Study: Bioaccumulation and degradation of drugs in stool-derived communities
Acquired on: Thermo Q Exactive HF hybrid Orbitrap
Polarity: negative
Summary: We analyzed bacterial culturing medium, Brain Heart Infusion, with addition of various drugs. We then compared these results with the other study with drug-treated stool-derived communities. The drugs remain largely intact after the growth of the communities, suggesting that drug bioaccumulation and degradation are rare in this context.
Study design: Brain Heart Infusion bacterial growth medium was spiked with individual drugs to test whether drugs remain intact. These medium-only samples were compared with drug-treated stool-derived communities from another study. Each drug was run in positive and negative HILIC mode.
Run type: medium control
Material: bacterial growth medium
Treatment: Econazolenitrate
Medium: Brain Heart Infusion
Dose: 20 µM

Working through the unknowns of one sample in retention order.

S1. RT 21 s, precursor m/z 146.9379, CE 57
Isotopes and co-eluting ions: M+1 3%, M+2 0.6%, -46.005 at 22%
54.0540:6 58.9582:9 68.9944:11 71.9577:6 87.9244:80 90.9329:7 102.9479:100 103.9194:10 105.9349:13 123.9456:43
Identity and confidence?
Likely inorganic or metal-containing ion. Confidence 0.80.

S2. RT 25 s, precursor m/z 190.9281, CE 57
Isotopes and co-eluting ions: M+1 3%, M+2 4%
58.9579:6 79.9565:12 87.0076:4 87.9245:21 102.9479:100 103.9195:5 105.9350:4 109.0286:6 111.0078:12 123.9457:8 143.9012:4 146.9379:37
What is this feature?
Likely inorganic or metal-containing ion. Confidence 0.80.

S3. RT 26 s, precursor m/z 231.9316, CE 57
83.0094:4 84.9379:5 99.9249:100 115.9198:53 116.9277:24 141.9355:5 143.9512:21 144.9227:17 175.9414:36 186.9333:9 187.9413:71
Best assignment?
Likely inorganic or metal-containing ion. Confidence 0.80.

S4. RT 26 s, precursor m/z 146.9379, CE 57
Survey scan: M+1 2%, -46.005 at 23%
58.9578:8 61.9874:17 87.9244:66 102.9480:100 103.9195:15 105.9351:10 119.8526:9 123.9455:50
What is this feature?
Likely inorganic or metal-containing ion. Confidence 0.80.

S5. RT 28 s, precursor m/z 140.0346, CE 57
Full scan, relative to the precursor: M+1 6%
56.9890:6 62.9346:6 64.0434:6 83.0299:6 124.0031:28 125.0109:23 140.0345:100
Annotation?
Tentative composition C6H6NO3-. Confidence 0.68.
Chance of each structure for C6H7NO3 [M-H]-: 4-ethanimidoyl-3-hydroxy-2H-furan-5-one, CC(=N)C1=C(O)COC1=O (12%); 3-ethanimidoyloxolane-2,4-dione, CC(=N)C1C(=O)COC1=O (4%); 4-hydroxy-3-methoxy-1H-pyridin-2-one, COc1c(O)cc[nH]c1=O (3%); not listed (81%)

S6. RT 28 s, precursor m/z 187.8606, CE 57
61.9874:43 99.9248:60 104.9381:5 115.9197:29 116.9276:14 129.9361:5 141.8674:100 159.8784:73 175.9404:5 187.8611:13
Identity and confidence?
Likely inorganic or metal-containing ion. Confidence 0.80. The spectrum may be mixed.

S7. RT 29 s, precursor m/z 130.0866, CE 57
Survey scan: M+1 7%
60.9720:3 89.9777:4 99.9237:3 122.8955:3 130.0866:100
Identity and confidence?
Tentative composition C6H12NO2-.

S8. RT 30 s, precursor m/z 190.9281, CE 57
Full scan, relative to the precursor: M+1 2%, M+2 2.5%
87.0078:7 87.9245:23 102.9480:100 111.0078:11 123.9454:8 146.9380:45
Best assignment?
Likely inorganic or metal-containing ion. Confidence 0.80.

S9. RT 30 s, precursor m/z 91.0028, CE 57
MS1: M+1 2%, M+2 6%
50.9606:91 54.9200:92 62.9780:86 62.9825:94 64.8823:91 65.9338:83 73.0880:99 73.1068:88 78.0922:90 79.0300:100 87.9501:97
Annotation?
Likely inorganic or metal-containing ion. Confidence 0.65.

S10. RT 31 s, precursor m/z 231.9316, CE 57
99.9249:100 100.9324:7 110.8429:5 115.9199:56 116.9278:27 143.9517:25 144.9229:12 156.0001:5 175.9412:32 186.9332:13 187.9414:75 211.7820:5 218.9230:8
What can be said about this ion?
Likely inorganic or metal-containing ion. Confidence 0.80.

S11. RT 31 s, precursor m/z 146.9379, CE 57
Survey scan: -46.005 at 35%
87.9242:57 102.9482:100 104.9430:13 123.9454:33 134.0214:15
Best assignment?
Likely iron adduct ion: FeC2H3O4-. Confidence 0.96.

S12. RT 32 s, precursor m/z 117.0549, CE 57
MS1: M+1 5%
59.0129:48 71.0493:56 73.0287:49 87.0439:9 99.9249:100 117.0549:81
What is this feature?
Composition C5H9O3-; not identified further. Confidence 0.99.
Assigned peaks: 117.0549: precursor; 87.0439: C4H7O2- loss of CH2O; 73.0287: C3H5O2- loss of C2H4O; 71.0493: C4H7O- loss of CH2O2; 59.0129: C2H3O2- loss of C3H6O

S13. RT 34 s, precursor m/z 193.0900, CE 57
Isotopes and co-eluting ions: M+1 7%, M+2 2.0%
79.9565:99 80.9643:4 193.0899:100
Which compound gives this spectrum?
Tentatively octane-1-sulfonic acid, CCCCCCCCS(=O)(=O)O (C8H18O3S, [M-H]-). Confidence 0.66.
Assigned peaks: 193.0899: precursor; 80.9643: HO3S-
Chance of each structure for C8H18O3S [M-H]-: octane-1-sulfonic acid, CCCCCCCCS(=O)(=O)O (66%); not listed (34%)

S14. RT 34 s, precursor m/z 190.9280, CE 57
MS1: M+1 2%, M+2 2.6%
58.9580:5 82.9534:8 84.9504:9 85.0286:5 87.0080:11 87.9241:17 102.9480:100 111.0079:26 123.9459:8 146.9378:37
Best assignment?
Likely inorganic or metal-containing ion. Confidence 0.80.

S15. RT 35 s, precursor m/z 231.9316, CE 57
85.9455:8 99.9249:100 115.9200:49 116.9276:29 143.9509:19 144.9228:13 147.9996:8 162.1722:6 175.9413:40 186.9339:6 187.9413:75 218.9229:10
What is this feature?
Likely inorganic or metal-containing ion. Confidence 0.80.

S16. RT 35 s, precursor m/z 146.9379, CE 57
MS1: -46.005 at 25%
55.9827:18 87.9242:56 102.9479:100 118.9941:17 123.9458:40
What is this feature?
Likely iron adduct ion: FeC2H3O4-. Confidence 0.96.
